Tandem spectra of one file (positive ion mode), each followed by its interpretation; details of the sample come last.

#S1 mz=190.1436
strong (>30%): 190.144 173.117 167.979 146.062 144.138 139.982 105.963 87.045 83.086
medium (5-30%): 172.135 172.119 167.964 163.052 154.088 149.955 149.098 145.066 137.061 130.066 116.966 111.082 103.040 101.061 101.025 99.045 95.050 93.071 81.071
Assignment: Composition C9H20NO3+; not identified further. Some main peaks are unassigned, so the spectrum may be mixed. Elutes at 0.9 min.

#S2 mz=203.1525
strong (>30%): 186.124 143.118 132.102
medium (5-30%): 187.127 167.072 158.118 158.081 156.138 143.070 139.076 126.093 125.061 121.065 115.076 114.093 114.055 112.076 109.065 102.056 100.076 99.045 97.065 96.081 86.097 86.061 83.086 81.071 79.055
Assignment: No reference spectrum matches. No confident formula. Low-mass fragments fit 114.055 C5H8NO2+, 112.076 C6H10NO+, 102.056 C4H8NO2+, 100.076 C5H10NO+, 96.081 C6H10N+, 86.097 C5H12N+, 86.061 C4H8NO+, 83.086 C6H11+, 81.071 C6H9+, 79.055 C6H7+. Elutes at 0.7 min.

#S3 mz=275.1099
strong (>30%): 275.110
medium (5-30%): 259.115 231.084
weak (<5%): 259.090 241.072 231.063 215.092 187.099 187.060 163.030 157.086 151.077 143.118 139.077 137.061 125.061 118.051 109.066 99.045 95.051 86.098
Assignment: Ion formula probably C10H20NaO7+. This scan alone may not settle the call. Elutes at 0.8 min.

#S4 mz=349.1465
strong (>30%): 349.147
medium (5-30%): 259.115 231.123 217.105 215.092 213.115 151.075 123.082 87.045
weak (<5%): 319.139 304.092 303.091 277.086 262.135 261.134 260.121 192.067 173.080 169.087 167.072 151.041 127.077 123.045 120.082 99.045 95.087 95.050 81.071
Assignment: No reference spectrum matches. No confident formula. Mass differences fit C5H8O4 to 217.105. Elutes at 1.3 min.

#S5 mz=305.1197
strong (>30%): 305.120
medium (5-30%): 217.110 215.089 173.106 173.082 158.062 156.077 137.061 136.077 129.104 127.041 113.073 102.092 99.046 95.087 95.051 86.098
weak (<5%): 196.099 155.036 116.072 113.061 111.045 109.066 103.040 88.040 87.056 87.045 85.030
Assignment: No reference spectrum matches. No confident formula. Low-mass fragments fit 113.061 C6H9O2+, 102.092 C5H12NO+, 88.040 C3H6NO2+, 87.056 C3H7N2O+. Elutes at 0.6 min.

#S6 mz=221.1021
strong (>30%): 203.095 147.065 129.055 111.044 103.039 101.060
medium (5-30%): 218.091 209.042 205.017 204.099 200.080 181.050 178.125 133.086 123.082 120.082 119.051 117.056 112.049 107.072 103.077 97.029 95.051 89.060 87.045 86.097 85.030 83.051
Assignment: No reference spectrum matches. No confident formula. Mass differences fit C5H8O4 to 89.060. Low-mass fragments fit 103.039 C4H7O3+, 101.060 C5H9O2+, 89.060 C4H9O2+, 87.045 C4H7O2+, 86.097 C5H12N+. Elutes at 1.1 min.

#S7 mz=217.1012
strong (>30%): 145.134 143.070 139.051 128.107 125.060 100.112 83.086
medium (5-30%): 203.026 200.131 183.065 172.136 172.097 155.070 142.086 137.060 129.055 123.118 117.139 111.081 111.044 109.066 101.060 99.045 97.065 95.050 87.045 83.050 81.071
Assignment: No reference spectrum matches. Ranked ion formulas (unconfirmed): C9H17N2O2S+ (64% of fragment height). Low-mass fragments fit 128.107 C7H14NO+, 111.081 C7H11O+, 111.044 C6H7O2+, 101.060 C5H9O2+, 100.112 C6H14N+, 99.045 C5H7O2+, 97.065 C6H9O+, 87.045 C4H7O2+, 83.086 C6H11+, 81.071 C6H9+. Elutes at 0.9 min.

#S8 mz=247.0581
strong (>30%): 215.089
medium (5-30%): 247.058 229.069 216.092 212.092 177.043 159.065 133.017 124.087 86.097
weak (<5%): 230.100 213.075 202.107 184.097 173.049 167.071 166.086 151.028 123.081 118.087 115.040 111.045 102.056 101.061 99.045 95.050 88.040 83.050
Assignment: Ion formula probably C8H16KO6+. Another ion of the same compound would help confirm this. Some main peaks are unassigned, so the spectrum may be mixed. Elutes at 0.7 min.

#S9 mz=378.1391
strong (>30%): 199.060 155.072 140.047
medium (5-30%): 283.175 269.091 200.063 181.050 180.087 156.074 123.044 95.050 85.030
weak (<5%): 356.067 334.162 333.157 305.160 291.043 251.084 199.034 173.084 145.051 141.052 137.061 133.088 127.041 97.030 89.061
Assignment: Composition C15H24NO10+; not identified further. Class: Tannins. This scan alone may not settle the call. Elutes at 1.0 min.
Fragment ions: 95.050 C6H7O+; 123.044 C7H7O2+; 140.047 C7H8O3+•; 155.072 C11H9N+•; 180.087 C6H14NO5+; 181.050 C9H9O4+; 199.060 C9H11O5+

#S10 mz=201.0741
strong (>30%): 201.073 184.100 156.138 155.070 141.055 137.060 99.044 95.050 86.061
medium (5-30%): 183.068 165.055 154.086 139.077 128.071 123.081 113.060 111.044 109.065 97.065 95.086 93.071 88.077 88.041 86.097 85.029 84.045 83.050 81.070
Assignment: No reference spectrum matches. No confident formula. Mass differences fit CH2O2 to 155.070. Low-mass fragments fit 128.071 C6H10NO2+, 113.060 C6H9O2+, 111.044 C6H7O2+, 84.045 C4H6NO+. Elutes at 0.6 min.

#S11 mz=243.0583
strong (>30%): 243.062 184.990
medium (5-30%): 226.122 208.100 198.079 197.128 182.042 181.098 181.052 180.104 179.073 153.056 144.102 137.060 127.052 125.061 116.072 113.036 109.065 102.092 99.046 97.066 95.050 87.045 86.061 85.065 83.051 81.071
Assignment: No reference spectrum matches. No confident formula. Elutes at 0.6 min.

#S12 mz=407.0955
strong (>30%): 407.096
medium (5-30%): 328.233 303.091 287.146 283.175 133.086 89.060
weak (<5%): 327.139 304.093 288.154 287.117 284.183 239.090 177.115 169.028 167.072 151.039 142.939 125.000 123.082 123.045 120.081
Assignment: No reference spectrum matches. No confident formula. Mass differences fit SO3 to 327.139. Low-mass fragments fit 120.081 C8H10N+, 89.060 C4H9O2+. Elutes at 1.2 min.

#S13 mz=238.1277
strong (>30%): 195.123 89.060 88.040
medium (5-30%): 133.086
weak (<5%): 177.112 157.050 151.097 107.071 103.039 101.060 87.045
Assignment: Likely 2-[2-[2-(2-hydroxyethoxy)ethoxy]ethoxy]ethyl carbamate, NC(=O)OCCOCCOCCOCCO (C9H19NO6, [M+H]+). Class: Carboxylic acids and derivatives. Elutes at 0.8 min.
Candidates for C9H19NO6 [M+H]+, with the chance of each: 2-[2-[2-(2-hydroxyethoxy)ethoxy]ethoxy]ethyl carbamate, NC(=O)OCCOCCOCCOCCO (0.73); something else (0.27)
Fragment ions: 88.040 C3H6NO2+; 89.060 C4H9O2+ (piece *CCOCCO); 101.060 C5H9O2+; 107.071 C4H11O3+ (piece *OCCOCCO); 157.050 C7H9O4+ loss of C2H11NO2; 195.123 C8H19O5+ loss of HNCO

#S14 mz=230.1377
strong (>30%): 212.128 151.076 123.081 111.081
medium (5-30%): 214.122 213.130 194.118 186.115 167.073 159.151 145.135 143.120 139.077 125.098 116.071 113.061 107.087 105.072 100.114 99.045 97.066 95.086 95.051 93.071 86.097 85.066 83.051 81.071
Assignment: Composition C11H20NO4+; not identified further. Elutes at 1.3 min.

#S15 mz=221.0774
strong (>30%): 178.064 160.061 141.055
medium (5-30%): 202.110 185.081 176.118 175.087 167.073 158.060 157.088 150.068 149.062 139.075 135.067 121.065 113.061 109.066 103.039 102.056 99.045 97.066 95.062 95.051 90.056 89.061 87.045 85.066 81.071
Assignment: Ion formula probably C10H14NaO4+. Another ion of the same compound would help confirm this. Some main peaks are unassigned, so the spectrum may be mixed. Elutes at 0.6 min.

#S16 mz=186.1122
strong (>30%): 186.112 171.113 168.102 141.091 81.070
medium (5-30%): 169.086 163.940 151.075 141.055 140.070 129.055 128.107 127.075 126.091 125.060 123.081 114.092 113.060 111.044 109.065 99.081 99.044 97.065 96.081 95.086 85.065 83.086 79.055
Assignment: Composition C9H16NO3+; not identified further. Elutes at 0.9 min.
Fragment ions: 79.055 C6H7+; 81.070 C6H9+; 83.086 C6H11+; 85.065 C5H9O+; 95.086 C7H11+ loss of C2H5NO3; 96.081 C6H10N+ loss of C3H6O3; 97.065 C6H9O+ loss of C3H7NO2; 99.044 C5H7O2+ loss of C4H9NO; 99.081 C6H11O+ loss of C3H5NO2; 109.065 C7H9O+ loss of C2H7NO2; 111.044 C6H7O2+ loss of C3H9NO; 113.060 C6H9O2+ loss of C3H7NO; 114.092 C6H12NO+ loss of C3H4O2; 123.081 C8H11O+ loss of CH5NO2; 125.060 C7H9O2+ loss of C2H7NO; 126.091 C7H12NO+ loss of C2H4O2; 127.075 C7H11O2+ loss of C2H5NO; 128.107 C7H14NO+ loss of C2H2O2; 129.055 C6H9O3+ loss of C3H7N; 140.070 C7H10NO2+ loss of C2H6O; 141.055 C7H9O3+ loss of C2H7N; 141.091 C8H13O2+ loss of CH3NO; 151.075 C9H11O2+ loss of H2O + NH3; 168.102 C9H14NO2+ loss of H2O; 169.086 C9H13O3+ loss of NH3; 186.112 precursor

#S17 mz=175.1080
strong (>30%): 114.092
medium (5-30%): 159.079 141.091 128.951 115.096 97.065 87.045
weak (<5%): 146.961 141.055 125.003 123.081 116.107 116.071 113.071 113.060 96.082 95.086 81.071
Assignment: Ion C7H15N2O3+, likely [M+H]+ of C7H14N2O3; structure open. Elutes at 0.8 min.
Fragment ions: 87.045 C4H7O2+ loss of C3H8N2O; 97.065 C6H9O+ loss of CH6N2O2; 114.092 C6H12NO+ loss of CH3NO2; 116.071 C5H10NO2+ loss of C2H5NO

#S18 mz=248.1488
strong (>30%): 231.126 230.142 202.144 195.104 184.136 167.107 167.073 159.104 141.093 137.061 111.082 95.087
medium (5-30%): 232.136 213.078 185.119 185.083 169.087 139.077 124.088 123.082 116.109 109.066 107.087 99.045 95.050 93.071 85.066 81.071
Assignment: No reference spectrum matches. No confident formula. Mass differences fit CH2O2 to 202.144. Low-mass fragments fit 99.045 C5H7O2+. Elutes at 1.3 min.

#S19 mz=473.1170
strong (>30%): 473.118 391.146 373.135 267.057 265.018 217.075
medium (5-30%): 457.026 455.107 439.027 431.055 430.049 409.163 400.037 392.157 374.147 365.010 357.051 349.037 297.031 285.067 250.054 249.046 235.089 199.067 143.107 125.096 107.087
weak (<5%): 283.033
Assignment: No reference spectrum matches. Ranked ion formulas (unconfirmed): C14H27N4O10P2+ (77% of fragment height). Mass differences fit H2O to 455.107. Low-mass fragments fit 125.096 C8H13O+. Elutes at 1.0 min.

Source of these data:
Organism: Homo sapiens
Instrument: Q Exactive
Preparation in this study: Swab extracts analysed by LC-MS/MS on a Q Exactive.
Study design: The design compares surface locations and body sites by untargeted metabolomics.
Area: right
Material: skin swab
Dataset: MS Human habitat Group 3
Tags: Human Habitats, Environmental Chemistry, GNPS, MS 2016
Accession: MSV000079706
